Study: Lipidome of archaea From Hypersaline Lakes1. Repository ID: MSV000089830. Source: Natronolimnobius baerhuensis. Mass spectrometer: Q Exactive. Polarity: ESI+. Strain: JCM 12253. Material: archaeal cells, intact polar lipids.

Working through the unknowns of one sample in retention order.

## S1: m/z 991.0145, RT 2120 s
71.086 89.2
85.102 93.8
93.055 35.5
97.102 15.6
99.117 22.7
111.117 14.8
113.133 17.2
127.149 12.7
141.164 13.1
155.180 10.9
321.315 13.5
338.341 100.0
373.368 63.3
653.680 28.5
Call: By mass alone: 155.180 C11H23+, 141.164 C10H21+, 127.149 C9H19+, 113.133 C8H17+, 111.117 C8H15+, 99.117 C7H15+, 97.102 C7H13+, 93.055 C3H9O3+, 85.102 C6H13+, 71.086 C5H11+. No confident formula. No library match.

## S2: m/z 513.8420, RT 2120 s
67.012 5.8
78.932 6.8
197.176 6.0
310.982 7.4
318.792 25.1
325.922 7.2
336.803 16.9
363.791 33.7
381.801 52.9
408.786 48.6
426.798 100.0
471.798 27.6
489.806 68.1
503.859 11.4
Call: Likely inorganic or metal-containing ion.

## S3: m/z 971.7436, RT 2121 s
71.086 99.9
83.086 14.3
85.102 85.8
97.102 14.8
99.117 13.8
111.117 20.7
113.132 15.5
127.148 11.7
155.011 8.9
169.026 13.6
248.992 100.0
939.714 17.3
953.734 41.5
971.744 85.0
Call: By mass alone: 169.026 C6H5N2O4+, 127.148 C9H19+, 113.132 C8H17+, 111.117 C8H15+, 99.117 C7H15+, 97.102 C7H13+, 85.102 C6H13+, 83.086 C6H11+, 71.086 C5H11+. No confident formula. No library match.

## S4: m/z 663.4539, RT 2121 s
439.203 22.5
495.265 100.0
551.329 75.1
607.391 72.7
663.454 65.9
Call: Likely Tris(2,4-di-tert-butylphenyl)phosphate, CC(C)(C)c1ccc(OP(=O)(Oc2ccc(C(C)(C)C)cc2C(C)(C)C)Oc2ccc(C(C)(C)C)cc2C(C)(C)C)c(C(C)(C)C)c1 (C42H63O4P, [M+H]+).

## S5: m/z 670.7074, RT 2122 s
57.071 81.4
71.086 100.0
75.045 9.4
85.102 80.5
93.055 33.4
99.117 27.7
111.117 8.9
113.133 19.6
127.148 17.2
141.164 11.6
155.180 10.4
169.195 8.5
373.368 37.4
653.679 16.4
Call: Tentatively Archaeol, CC(C)CCCC(C)CCCC(C)CCCC(C)CCOCC(CO)OCCC(C)CCCC(C)CCCC(C)CCCC(C)C or a related isomer (C43H88O3, [M+NH4]+). Class: Prenol lipids.
Structure candidates for C43H88O3 [M+NH4]+, most likely first: Archaeol, CC(C)CCCC(C)CCCC(C)CCCC(C)CCOCC(CO)OCCC(C)CCCC(C)CCCC(C)CCCC(C)C: 0.38; other: 0.62
Assigned peaks: 57.071 = C4H9+; 71.086 = C5H11+; 75.045 = C3H7O2+; 85.102 = C6H13+; 93.055 = C3H9O3+; 99.117 = C7H15+; 111.117 = C8H15+; 113.133 = C8H17+; 127.148 = C9H19+; 141.164 = C10H21+; 155.180 = C11H23+; 169.195 = C12H25+

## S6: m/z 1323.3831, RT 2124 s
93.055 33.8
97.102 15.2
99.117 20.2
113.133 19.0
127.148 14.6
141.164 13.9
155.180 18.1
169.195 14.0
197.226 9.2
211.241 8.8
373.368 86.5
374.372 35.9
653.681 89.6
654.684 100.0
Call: The ion is C86H180NO6+. This ion alone may not settle the call.

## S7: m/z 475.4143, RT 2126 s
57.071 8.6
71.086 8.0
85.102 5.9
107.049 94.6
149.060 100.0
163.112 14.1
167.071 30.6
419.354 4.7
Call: Likely octadecyl 3-(3-tert-butyl-4-hydroxyphenyl)propanoate, CCCCCCCCCCCCCCCCCCOC(=O)CCc1ccc(O)c(C(C)(C)C)c1 or a close isomer (C31H54O3, [M+H]+). Class: Fatty Acyls.
Structure candidates for C31H54O3 [M+H]+, most likely first: octadecyl 3-(3-tert-butyl-4-hydroxyphenyl)propanoate, CCCCCCCCCCCCCCCCCCOC(=O)CCc1ccc(O)c(C(C)(C)C)c1: 0.71; tetradecyl 3-(3,5-ditert-butyl-4-hydroxyphenyl)propanoate, CCCCCCCCCCCCCCOC(=O)CCc1cc(C(C)(C)C)c(O)c(C(C)(C)C)c1: 0.04; other: 0.25
Assigned peaks: 57.071 = C4H9+; 71.086 = C5H11+; 85.102 = C6H13+; 107.049 = C7H7O+; 149.060 = C9H9O2+; 163.112 = C11H15O+; 167.071 = C9H11O3+; 419.354 = C27H47O3+ loss of C4H8

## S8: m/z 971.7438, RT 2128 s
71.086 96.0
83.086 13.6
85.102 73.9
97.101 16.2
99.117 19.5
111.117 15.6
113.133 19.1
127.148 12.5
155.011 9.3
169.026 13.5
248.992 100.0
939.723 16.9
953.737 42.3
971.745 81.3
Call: Mass differences fit H2O to 953.737, CH4O to 939.723. By mass alone: 127.148 C9H19+, 113.133 C8H17+, 111.117 C8H15+, 99.117 C7H15+, 97.101 C7H13+, 85.102 C6H13+, 83.086 C6H11+, 71.086 C5H11+. No confident formula. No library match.

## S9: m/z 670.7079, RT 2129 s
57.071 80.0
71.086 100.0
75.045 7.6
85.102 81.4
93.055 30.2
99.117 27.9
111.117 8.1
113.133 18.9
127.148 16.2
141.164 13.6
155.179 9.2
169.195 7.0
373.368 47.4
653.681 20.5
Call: Tentatively Archaeol, CC(C)CCCC(C)CCCC(C)CCCC(C)CCOCC(CO)OCCC(C)CCCC(C)CCCC(C)CCCC(C)C or a related isomer (C43H88O3, [M+NH4]+).
Structure candidates for C43H88O3 [M+NH4]+, most likely first: Archaeol, CC(C)CCCC(C)CCCC(C)CCCC(C)CCOCC(CO)OCCC(C)CCCC(C)CCCC(C)CCCC(C)C: 0.38; other: 0.62
Assigned peaks: 57.071 = C4H9+; 71.086 = C5H11+; 75.045 = C3H7O2+; 85.102 = C6H13+; 93.055 = C3H9O3+; 99.117 = C7H15+; 111.117 = C8H15+; 113.133 = C8H17+; 127.148 = C9H19+; 141.164 = C10H21+; 155.179 = C11H23+; 169.195 = C12H25+; 373.368 = C23H49O3+

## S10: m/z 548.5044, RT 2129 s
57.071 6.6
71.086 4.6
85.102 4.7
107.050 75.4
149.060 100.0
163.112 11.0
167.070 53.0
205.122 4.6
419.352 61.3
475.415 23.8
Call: Likely Irganox 1076, CCCCCCCCCCCCCCCCCCOC(=O)CCc1cc(C(C)(C)C)c(O)c(C(C)(C)C)c1 or a close isomer (C35H62O3, [M+NH4]+). Class: Fatty Acyls.
Structure candidates for C35H62O3 [M+NH4]+, most likely first: Irganox 1076, CCCCCCCCCCCCCCCCCCOC(=O)CCc1cc(C(C)(C)C)c(O)c(C(C)(C)C)c1: 0.73; octadecyl 3-(2,3-ditert-butyl-4-hydroxyphenyl)propanoate, CCCCCCCCCCCCCCCCCCOC(=O)CCc1ccc(O)c(C(C)(C)C)c1C(C)(C)C: 0.05; other: 0.22
Assigned peaks: 57.071 = C4H9+; 71.086 = C5H11+; 85.102 = C6H13+; 107.050 = C7H7O+; 149.060 = C9H9O2+; 163.112 = C11H15O+; 167.070 = C9H11O3+

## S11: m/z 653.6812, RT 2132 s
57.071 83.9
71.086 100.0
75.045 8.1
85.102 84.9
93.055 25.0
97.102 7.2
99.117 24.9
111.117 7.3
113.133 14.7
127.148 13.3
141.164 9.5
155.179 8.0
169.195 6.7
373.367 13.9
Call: Tentatively Archaeol, CC(C)CCCC(C)CCCC(C)CCCC(C)CCOCC(CO)OCCC(C)CCCC(C)CCCC(C)CCCC(C)C or a related isomer (C43H88O3, [M+H]+). Class: Prenol lipids.
Structure candidates for C43H88O3 [M+H]+, most likely first: Archaeol, CC(C)CCCC(C)CCCC(C)CCCC(C)CCOCC(CO)OCCC(C)CCCC(C)CCCC(C)CCCC(C)C: 0.38; 1,3-bis(3,7,11,15-tetramethylhexadecoxy)propan-2-ol, CC(C)CCCC(C)CCCC(C)CCCC(C)CCOCC(O)COCCC(C)CCCC(C)CCCC(C)CCCC(C)C: 0.07; other: 0.55
Assigned peaks: 57.071 = C4H9+; 71.086 = C5H11+; 75.045 = C3H7O2+; 85.102 = C6H13+; 93.055 = C3H9O3+; 97.102 = C7H13+; 99.117 = C7H15+; 111.117 = C8H15+; 113.133 = C8H17+; 127.148 = C9H19+; 141.164 = C10H21+; 155.179 = C11H23+; 169.195 = C12H25+

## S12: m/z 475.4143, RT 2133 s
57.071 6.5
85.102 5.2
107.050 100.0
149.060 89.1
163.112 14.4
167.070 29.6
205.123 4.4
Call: Likely octadecyl 3-(3-tert-butyl-4-hydroxyphenyl)propanoate, CCCCCCCCCCCCCCCCCCOC(=O)CCc1ccc(O)c(C(C)(C)C)c1 or a close isomer (C31H54O3, [M+H]+). Class: Fatty Acyls.
Structure candidates for C31H54O3 [M+H]+, most likely first: octadecyl 3-(3-tert-butyl-4-hydroxyphenyl)propanoate, CCCCCCCCCCCCCCCCCCOC(=O)CCc1ccc(O)c(C(C)(C)C)c1: 0.71; tetradecyl 3-(3,5-ditert-butyl-4-hydroxyphenyl)propanoate, CCCCCCCCCCCCCCOC(=O)CCc1cc(C(C)(C)C)c(O)c(C(C)(C)C)c1: 0.04; other: 0.25
Assigned peaks: 57.071 = C4H9+; 85.102 = C6H13+; 107.050 = C7H7O+; 149.060 = C9H9O2+; 163.112 = C11H15O+; 167.070 = C9H11O3+; 205.123 = C13H17O2+

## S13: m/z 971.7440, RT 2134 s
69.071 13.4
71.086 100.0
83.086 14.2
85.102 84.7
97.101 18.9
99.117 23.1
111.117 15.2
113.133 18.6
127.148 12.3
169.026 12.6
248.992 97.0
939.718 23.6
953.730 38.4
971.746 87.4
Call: By mass alone: 113.133 C8H17+, 111.117 C8H15+, 99.117 C7H15+, 97.101 C7H13+, 85.102 C6H13+, 83.086 C6H11+, 71.086 C5H11+, 69.071 C5H9+. No confident formula. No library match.

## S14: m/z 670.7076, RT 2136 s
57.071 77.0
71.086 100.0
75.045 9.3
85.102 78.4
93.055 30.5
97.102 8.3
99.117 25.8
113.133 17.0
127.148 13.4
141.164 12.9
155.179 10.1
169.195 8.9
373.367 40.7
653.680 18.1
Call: Tentatively Archaeol, CC(C)CCCC(C)CCCC(C)CCCC(C)CCOCC(CO)OCCC(C)CCCC(C)CCCC(C)CCCC(C)C or a related isomer (C43H88O3, [M+NH4]+). Class: Prenol lipids.
Structure candidates for C43H88O3 [M+NH4]+, most likely first: Archaeol, CC(C)CCCC(C)CCCC(C)CCCC(C)CCOCC(CO)OCCC(C)CCCC(C)CCCC(C)CCCC(C)C: 0.38; other: 0.62
Assigned peaks: 57.071 = C4H9+; 71.086 = C5H11+; 75.045 = C3H7O2+; 85.102 = C6H13+; 93.055 = C3H9O3+; 97.102 = C7H13+; 99.117 = C7H15+; 113.133 = C8H17+; 127.148 = C9H19+; 141.164 = C10H21+; 155.179 = C11H23+; 169.195 = C12H25+

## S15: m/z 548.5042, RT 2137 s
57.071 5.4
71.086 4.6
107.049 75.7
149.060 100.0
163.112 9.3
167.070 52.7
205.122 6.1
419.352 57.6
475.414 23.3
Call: Likely Irganox 1076, CCCCCCCCCCCCCCCCCCOC(=O)CCc1cc(C(C)(C)C)c(O)c(C(C)(C)C)c1 or a close isomer (C35H62O3, [M+NH4]+). Class: Fatty Acyls.
Structure candidates for C35H62O3 [M+NH4]+, most likely first: Irganox 1076, CCCCCCCCCCCCCCCCCCOC(=O)CCc1cc(C(C)(C)C)c(O)c(C(C)(C)C)c1: 0.73; octadecyl 3-(2,3-ditert-butyl-4-hydroxyphenyl)propanoate, CCCCCCCCCCCCCCCCCCOC(=O)CCc1ccc(O)c(C(C)(C)C)c1C(C)(C)C: 0.05; other: 0.22
Assigned peaks: 57.071 = C4H9+; 71.086 = C5H11+; 107.049 = C7H7O+; 149.060 = C9H9O2+; 163.112 = C11H15O+; 167.070 = C9H11O3+; 205.122 = C13H17O2+

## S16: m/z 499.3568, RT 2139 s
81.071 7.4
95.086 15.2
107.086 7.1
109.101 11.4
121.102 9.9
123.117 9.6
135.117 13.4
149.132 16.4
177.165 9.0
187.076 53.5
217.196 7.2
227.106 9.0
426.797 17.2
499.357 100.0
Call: By mass alone: 123.117 C9H15+, 121.102 C9H13+, 109.101 C8H13+, 107.086 C8H11+, 95.086 C7H11+, 81.071 C6H9+. No confident formula. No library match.

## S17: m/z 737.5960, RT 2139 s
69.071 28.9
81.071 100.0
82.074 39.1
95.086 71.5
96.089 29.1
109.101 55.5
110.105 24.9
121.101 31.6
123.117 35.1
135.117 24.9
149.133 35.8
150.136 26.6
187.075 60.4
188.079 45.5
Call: By mass alone: 149.133 C11H17+, 135.117 C10H15+, 123.117 C9H15+, 121.101 C9H13+, 109.101 C8H13+, 95.086 C7H11+, 81.071 C6H9+, 69.071 C5H9+. No confident formula. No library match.

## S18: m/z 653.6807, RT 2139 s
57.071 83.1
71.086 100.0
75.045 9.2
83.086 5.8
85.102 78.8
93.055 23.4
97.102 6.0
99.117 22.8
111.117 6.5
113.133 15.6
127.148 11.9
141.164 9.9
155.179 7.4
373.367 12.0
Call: Tentatively Archaeol, CC(C)CCCC(C)CCCC(C)CCCC(C)CCOCC(CO)OCCC(C)CCCC(C)CCCC(C)CCCC(C)C or a related isomer (C43H88O3, [M+H]+).
Structure candidates for C43H88O3 [M+H]+, most likely first: Archaeol, CC(C)CCCC(C)CCCC(C)CCCC(C)CCOCC(CO)OCCC(C)CCCC(C)CCCC(C)CCCC(C)C: 0.38; 1,3-bis(3,7,11,15-tetramethylhexadecoxy)propan-2-ol, CC(C)CCCC(C)CCCC(C)CCCC(C)CCOCC(O)COCCC(C)CCCC(C)CCCC(C)CCCC(C)C: 0.07; other: 0.55
Assigned peaks: 57.071 = C4H9+; 71.086 = C5H11+; 75.045 = C3H7O2+; 83.086 = C6H11+; 85.102 = C6H13+; 93.055 = C3H9O3+; 97.102 = C7H13+; 99.117 = C7H15+; 111.117 = C8H15+; 113.133 = C8H17+; 127.148 = C9H19+; 141.164 = C10H21+; 155.179 = C11H23+

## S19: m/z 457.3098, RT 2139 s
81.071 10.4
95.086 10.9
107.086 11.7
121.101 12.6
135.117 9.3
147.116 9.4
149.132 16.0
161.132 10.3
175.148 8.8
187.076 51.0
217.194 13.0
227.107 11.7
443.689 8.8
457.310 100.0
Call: By mass alone: 107.086 C8H11+, 95.086 C7H11+, 81.071 C6H9+. No confident formula. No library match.

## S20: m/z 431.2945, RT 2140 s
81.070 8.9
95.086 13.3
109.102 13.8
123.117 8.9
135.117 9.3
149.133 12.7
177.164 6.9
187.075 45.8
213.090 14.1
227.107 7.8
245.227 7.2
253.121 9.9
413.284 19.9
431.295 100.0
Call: Tentatively CC=CCCC(C)=CCCC(C)=CCCC(C)=CCC1=C(C)C(=O)c2ccccc2C1=O or a related isomer (C30H38O2, [M+H]+). Class: Prenol lipids.
Assigned peaks: 81.070 = C6H9+; 95.086 = C7H11+; 109.102 = C8H13+; 123.117 = C9H15+; 135.117 = C10H15+; 149.133 = C11H17+; 177.164 = C13H21+; 187.075 = C12H11O2+; 227.107 = C15H15O2+; 245.227 = C18H29+ loss of C12H10O2; 431.295 = C30H39O2+ precursor

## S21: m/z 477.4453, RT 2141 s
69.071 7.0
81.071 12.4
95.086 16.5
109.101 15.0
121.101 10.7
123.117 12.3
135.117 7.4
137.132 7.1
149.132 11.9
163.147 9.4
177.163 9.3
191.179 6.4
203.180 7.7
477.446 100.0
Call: Tentative formulas, best first: C35H57+ (score 0.64, explains 53%). If C35H57+: assigned ions: 203.180 C15H23+, 191.179 C14H23+, 149.132 C11H17+, 137.132 C10H17+, 135.117 C10H15+, 123.117 C9H15+, 121.101 C9H13+, 109.101 C8H13+, 95.086 C7H11+, 81.071 C6H9+, 69.071 C5H9+. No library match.

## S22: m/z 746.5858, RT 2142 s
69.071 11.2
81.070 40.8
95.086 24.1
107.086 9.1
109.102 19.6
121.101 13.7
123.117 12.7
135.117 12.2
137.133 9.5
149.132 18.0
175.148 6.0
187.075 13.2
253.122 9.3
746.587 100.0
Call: By mass alone: 137.133 C10H17+, 135.117 C10H15+, 123.117 C9H15+, 121.101 C9H13+, 109.102 C8H13+, 107.086 C8H11+, 95.086 C7H11+, 81.070 C6H9+, 69.071 C5H9+. No confident formula. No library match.

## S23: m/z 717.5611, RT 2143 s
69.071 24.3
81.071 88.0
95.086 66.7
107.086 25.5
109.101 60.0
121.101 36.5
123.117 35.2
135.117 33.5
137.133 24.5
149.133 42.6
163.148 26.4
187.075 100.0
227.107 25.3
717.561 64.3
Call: Tentatively MK-8, CC(C)=CCCC(C)=CCCC(C)=CCCC(C)=CCCC(C)=CCCC(C)=CCCC(C)=CCCC(C)=CCC1=C(C)C(=O)c2ccccc2C1=O or a related isomer (C51H72O2, [M+H]+). Class: Prenol lipids.
Structure candidates for C51H72O2 [M+H]+, most likely first: MK-8, CC(C)=CCCC(C)=CCCC(C)=CCCC(C)=CCCC(C)=CCCC(C)=CCCC(C)=CCCC(C)=CCC1=C(C)C(=O)c2ccccc2C1=O: 0.42; CCC(C)=CCCC(C)=CCCC(C)=CCCC(C)=CCCC(C)=CCCC(C)=CCCC(C)=CCCC(C)=CCC1=CC(=O)c2ccccc2C1=O: 0.07; CC(C)=CCCC(C)=CCCC(C)=CCCC(C)=CCCC(C)=CCCC(C)=CCCC(C)=CCCC(C)=CCC1=CC(=O)c2c(C)cccc2C1=O: 0.05; other: 0.46
Assigned peaks: 69.071 = C5H9+; 81.071 = C6H9+; 95.086 = C7H11+; 107.086 = C8H11+; 109.101 = C8H13+; 121.101 = C9H13+; 123.117 = C9H15+; 135.117 = C10H15+; 137.133 = C10H17+; 149.133 = C11H17+; 163.148 = C12H19+; 187.075 = C12H11O2+; 227.107 = C15H15O2+; 717.561 = C51H73O2+ precursor

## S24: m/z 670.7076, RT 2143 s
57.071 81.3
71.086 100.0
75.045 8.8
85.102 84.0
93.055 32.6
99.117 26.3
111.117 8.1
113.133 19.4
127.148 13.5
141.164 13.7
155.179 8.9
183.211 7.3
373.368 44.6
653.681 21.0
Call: Tentatively Archaeol, CC(C)CCCC(C)CCCC(C)CCCC(C)CCOCC(CO)OCCC(C)CCCC(C)CCCC(C)CCCC(C)C or a related isomer (C43H88O3, [M+NH4]+).
Structure candidates for C43H88O3 [M+NH4]+, most likely first: Archaeol, CC(C)CCCC(C)CCCC(C)CCCC(C)CCOCC(CO)OCCC(C)CCCC(C)CCCC(C)CCCC(C)C: 0.38; other: 0.62
Assigned peaks: 57.071 = C4H9+; 71.086 = C5H11+; 75.045 = C3H7O2+; 85.102 = C6H13+; 93.055 = C3H9O3+; 99.117 = C7H15+; 111.117 = C8H15+; 113.133 = C8H17+; 127.148 = C9H19+; 141.164 = C10H21+; 155.179 = C11H23+; 183.211 = C13H27+; 653.681 = C43H89O3+ loss of NH3

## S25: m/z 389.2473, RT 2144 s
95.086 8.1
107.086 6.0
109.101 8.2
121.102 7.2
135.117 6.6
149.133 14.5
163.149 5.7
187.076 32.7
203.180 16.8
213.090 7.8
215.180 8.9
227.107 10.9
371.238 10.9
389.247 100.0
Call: Mass differences fit H2O to 371.238. Tentative formulas, best first: C19H37N2O4S+ (score 0.70, explains 80%). If right, neutral C19H36N2O4S, [M+H]+. If C19H37N2O4S+: main product ions: 371.238 C19H35N2O3S+, 227.107 C7H19N2O4S+, 215.180 C16H23+, 213.090 C6H17N2O4S+, 203.180 C15H23+, 187.076 C12H11O2+, 163.149 C12H19+, 149.133 C11H17+, 135.117 C10H15+, 121.102 C9H13+, 109.101 C8H13+, 107.086 C8H11+, 95.086 C7H11+. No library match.

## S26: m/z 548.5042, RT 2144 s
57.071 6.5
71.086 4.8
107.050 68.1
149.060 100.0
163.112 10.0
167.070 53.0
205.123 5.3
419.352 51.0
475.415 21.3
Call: Likely Irganox 1076, CCCCCCCCCCCCCCCCCCOC(=O)CCc1cc(C(C)(C)C)c(O)c(C(C)(C)C)c1 or a close isomer (C35H62O3, [M+NH4]+). Class: Fatty Acyls.
Structure candidates for C35H62O3 [M+NH4]+, most likely first: Irganox 1076, CCCCCCCCCCCCCCCCCCOC(=O)CCc1cc(C(C)(C)C)c(O)c(C(C)(C)C)c1: 0.73; octadecyl 3-(2,3-ditert-butyl-4-hydroxyphenyl)propanoate, CCCCCCCCCCCCCCCCCCOC(=O)CCc1ccc(O)c(C(C)(C)C)c1C(C)(C)C: 0.05; other: 0.22
Assigned peaks: 57.071 = C4H9+; 71.086 = C5H11+; 107.050 = C7H7O+; 149.060 = C9H9O2+; 163.112 = C11H15O+; 167.070 = C9H11O3+; 205.123 = C13H17O2+; 475.415 = C31H55O3+ loss of C4H11N

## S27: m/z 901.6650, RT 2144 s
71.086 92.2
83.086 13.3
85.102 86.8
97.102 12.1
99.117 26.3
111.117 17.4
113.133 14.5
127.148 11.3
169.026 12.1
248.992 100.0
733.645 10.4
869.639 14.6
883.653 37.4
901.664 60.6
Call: By mass alone: 127.148 C9H19+, 113.133 C8H17+, 111.117 C8H15+, 99.117 C7H15+, 97.102 C7H13+, 85.102 C6H13+, 83.086 C6H11+, 71.086 C5H11+. No confident formula. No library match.

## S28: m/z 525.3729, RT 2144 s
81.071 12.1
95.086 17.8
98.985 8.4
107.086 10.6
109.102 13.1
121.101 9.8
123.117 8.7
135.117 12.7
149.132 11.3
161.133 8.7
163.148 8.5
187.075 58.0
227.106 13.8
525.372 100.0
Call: By mass alone: 161.133 C12H17+, 135.117 C10H15+, 109.102 C8H13+, 107.086 C8H11+, 95.086 C7H11+, 81.071 C6H9+. No confident formula. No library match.

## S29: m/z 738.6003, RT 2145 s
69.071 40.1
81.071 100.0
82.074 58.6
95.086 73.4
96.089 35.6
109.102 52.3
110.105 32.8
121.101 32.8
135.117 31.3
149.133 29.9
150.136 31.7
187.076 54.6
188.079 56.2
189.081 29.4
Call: By mass alone: 149.133 C11H17+, 135.117 C10H15+, 121.101 C9H13+, 109.102 C8H13+, 95.086 C7H11+, 81.071 C6H9+, 69.071 C5H9+. No confident formula. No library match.
